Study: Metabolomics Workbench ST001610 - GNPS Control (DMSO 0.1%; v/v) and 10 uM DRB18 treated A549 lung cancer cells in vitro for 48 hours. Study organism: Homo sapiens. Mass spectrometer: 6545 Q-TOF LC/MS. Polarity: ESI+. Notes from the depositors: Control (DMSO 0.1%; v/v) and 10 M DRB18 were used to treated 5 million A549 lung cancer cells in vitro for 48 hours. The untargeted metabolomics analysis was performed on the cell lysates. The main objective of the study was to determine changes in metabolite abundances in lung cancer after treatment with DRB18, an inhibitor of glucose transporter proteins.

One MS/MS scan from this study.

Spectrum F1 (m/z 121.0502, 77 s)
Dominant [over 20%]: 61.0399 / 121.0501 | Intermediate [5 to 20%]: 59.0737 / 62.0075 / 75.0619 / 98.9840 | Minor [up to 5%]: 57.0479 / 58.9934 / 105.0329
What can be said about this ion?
Ion formula probably C5H5N4+. Some main peaks are unassigned, so the spectrum may be mixed.
